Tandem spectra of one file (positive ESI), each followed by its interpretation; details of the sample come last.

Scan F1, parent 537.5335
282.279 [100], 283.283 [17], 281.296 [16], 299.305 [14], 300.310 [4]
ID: Tentatively N-[2-(hexadecanoylamino)ethyl]hexadecanamide, CCCCCCCCCCCCCCCC(=O)NCCNC(=O)CCCCCCCCCCCCCCC or a related isomer (C34H68N2O2, [M+H]+). Observed at 630 s.
Fragment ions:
- 299.305: C18H39N2O+
- 282.279: C18H36NO+
- 281.296: C18H37N2+
Structure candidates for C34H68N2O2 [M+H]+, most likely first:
- 68% N-[2-(hexadecanoylamino)ethyl]hexadecanamide, CCCCCCCCCCCCCCCC(=O)NCCNC(=O)CCCCCCCCCCCCCCC
- 32% none of these

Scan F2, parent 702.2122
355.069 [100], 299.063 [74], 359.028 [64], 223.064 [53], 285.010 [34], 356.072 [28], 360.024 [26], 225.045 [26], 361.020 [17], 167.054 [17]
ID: Reads as siloxane background ion. Observed at 636 s.

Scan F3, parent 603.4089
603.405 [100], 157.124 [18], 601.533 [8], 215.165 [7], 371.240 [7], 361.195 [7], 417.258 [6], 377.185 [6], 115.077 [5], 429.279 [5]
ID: Ion formula probably C30H60NaO10+. This scan alone may not settle the call. Observed at 639 s.

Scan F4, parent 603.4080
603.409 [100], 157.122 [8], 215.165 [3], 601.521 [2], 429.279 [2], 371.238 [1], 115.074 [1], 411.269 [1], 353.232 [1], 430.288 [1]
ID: C30H60NaO10+; most likely C30H60O10 as [M+Na]+. No structure assigned. This scan alone may not settle the call. Observed at 641 s.
Fragment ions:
- 603.409: C30H60NaO10+ precursor
- 353.232: C18H34NaO5+
- 215.165: C12H23O3+
- 157.122: C9H17O2+
Structure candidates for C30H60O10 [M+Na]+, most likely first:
- 4% CCC(C)(C)C(=O)OCC(C)OCC(C)OCC(C)OCC(C)OCC(C)OCC(C)OCC(C)OCC(C)O
- 3% CCC(C)(C)C(=O)OC(C)COC(C)COC(C)COC(C)COC(C)COC(C)COC(C)COC(C)CO
- 3% CCCCCC(=O)OCC(C)OCC(C)OCC(C)OCC(C)OCC(C)OCC(C)OCC(C)OCC(C)O (in silico)
- 90% none of these

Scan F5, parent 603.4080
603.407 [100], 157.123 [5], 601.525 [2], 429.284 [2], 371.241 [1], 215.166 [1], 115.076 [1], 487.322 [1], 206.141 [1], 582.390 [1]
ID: C30H60NaO10+; most likely C30H60O10 as [M+Na]+. No structure assigned. This scan alone may not settle the call. Observed at 642 s.
Fragment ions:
- 603.407: C30H60NaO10+ precursor
- 429.284: C21H42NaO7+
- 371.241: C18H36NaO6+
- 157.123: C9H17O2+
- 115.076: C6H11O2+

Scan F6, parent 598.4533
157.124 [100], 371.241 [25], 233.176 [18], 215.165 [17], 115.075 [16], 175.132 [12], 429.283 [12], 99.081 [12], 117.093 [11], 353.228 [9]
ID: Ion formula probably C30H64NO10+. This ion alone may not settle the call. Observed at 643 s.

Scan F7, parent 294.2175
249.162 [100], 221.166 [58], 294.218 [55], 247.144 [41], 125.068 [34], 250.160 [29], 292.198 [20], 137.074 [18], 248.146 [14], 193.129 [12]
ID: Ion formula probably C16H28N3O2+. This scan alone may not settle the call. Observed at 643 s.

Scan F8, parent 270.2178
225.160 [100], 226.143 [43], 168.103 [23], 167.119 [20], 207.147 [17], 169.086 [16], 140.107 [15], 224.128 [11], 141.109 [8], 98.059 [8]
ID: Ion formula C14H28N3O2+; adduct and structure open. This scan alone may not settle the call. Observed at 649 s.

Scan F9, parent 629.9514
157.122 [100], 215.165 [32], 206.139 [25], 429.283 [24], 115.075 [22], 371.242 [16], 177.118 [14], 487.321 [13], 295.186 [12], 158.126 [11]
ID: Low-mass fragments fit 157.122 C9H17O2+. No confident formula. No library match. Observed at 660 s.

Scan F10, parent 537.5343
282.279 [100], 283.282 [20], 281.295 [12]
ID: Tentatively N-[2-(hexadecanoylamino)ethyl]hexadecanamide, CCCCCCCCCCCCCCCC(=O)NCCNC(=O)CCCCCCCCCCCCCCC or a related isomer (C34H68N2O2, [M+H]+). This scan alone may not settle the call. Observed at 661 s.
Fragment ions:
- 282.279: C18H36NO+
- 281.295: C18H37N2+
Structure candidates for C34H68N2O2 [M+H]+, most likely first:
- 66% N-[2-(hexadecanoylamino)ethyl]hexadecanamide, CCCCCCCCCCCCCCCC(=O)NCCNC(=O)CCCCCCCCCCCCCCC
- 34% none of these

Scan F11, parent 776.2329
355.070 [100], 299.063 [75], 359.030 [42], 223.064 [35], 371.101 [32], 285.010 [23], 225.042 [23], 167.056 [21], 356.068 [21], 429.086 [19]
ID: Reads as siloxane background ion. Observed at 664 s.

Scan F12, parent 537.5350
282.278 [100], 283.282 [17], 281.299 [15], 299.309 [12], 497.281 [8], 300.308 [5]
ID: Ion formula probably C34H69N2O2+. This scan alone may not settle the call. Observed at 669 s.

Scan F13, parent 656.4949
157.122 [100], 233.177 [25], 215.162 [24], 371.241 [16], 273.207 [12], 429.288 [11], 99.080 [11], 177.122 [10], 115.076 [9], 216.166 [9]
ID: Ion formula probably C33H70NO11+. Observed at 678 s.
Fragment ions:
- 273.207: C15H29O4+
- 233.177: C15H23NO+•
- 157.122: C9H17O2+
- 115.076: C6H11O2+
- 99.080: C6H11O+

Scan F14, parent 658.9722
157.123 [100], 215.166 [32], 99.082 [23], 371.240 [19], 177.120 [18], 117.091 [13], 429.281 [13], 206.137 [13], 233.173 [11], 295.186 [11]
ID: Low-mass fragments fit 157.123 C9H17O2+. No confident formula. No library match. Observed at 678 s.

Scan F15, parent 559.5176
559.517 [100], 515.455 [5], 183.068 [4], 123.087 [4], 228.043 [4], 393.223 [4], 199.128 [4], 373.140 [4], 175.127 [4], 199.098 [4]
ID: Ion formula C34H68N2NaO2+; adduct and structure open. This ion alone may not settle the call. Observed at 692 s.

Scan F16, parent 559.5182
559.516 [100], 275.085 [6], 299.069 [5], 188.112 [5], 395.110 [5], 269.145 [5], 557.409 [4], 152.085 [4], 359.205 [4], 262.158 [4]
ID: Ion formula C34H68N2NaO2+; adduct and structure open. This ion alone may not settle the call. Observed at 694 s.

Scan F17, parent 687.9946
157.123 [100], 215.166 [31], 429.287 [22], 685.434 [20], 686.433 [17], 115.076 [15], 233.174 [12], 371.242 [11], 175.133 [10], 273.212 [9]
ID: Low-mass fragments fit 157.123 C9H17O2+, 115.076 C6H11O2+. No confident formula. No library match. Observed at 696 s.

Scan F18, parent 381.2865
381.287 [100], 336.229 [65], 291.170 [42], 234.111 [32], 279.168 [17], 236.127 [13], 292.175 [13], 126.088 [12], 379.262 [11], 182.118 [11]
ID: C20H37N4O3+; most likely C20H36N4O3 as [M+H]+. No structure assigned. Observed at 698 s.

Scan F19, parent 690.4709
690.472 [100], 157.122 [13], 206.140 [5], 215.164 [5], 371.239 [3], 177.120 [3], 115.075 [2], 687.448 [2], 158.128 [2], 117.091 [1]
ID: Low-mass fragments fit 158.128 C7H16N3O+. No confident formula. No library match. Observed at 700 s.

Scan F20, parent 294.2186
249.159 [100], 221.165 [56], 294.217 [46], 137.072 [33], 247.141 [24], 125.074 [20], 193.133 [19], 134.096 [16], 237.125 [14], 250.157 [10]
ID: Low-mass fragments fit 134.096 C9H12N+. No confident formula. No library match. Observed at 705 s.

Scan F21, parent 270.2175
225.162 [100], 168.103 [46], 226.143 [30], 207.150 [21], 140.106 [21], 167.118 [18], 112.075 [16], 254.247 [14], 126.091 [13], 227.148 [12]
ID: Ion formula C14H28N3O2+; adduct and structure open. This scan alone may not settle the call. Observed at 716 s.

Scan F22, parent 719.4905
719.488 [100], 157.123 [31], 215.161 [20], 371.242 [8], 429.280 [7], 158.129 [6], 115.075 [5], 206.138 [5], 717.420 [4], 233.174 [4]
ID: Low-mass fragments fit 157.123 C9H17O2+. No confident formula. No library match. Observed at 723 s.

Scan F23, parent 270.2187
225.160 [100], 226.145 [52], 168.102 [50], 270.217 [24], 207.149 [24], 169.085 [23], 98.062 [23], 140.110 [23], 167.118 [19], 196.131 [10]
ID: Ion formula probably C14H28N3O2+. This scan alone may not settle the call. Observed at 747 s.
Fragment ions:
- 270.217: C14H28N3O2+ precursor
- 225.160: C12H21N2O2+ (loss of C2H7N)
- 207.149: C12H19N2O+ (loss of C2H9NO)
- 168.102: C9H14NO2+
- 167.118: C9H15N2O+

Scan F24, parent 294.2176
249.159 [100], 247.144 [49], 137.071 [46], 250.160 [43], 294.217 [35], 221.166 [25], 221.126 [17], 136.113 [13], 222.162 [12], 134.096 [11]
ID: Low-mass fragments fit 136.113 C9H14N+, 134.096 C9H12N+. Formula candidates: C16H28N3O2+ (44% of fragment height). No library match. Observed at 770 s.

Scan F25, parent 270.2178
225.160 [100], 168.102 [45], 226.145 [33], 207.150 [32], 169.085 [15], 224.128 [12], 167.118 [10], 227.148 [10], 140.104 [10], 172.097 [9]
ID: Ion formula probably C14H28N3O2+. Observed at 781 s.
Fragment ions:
- 225.160: C12H21N2O2+ (loss of C2H7N)
- 207.150: C12H19N2O+ (loss of C2H9NO)
- 168.102: C9H14NO2+
- 167.118: C9H15N2O+

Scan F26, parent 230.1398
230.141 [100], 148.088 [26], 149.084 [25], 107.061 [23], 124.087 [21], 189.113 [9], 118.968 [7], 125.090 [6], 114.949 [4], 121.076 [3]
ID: Ion formula C12H16N5+; adduct and structure open. This ion alone may not settle the call. Observed at 789 s.

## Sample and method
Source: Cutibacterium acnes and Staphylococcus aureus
Mass spectrometer: maXis
Medium: BHI with XAD16
Method: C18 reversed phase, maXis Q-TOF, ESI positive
Strain: KPA171202 and JE2
Setting: anaerobic
Material: culture XAD16 extract
Extract: methanol-water (4:1)
Treatment: coculture
Study: C.acnes and S.aureus BHI coculture Pre XAD
Keywords: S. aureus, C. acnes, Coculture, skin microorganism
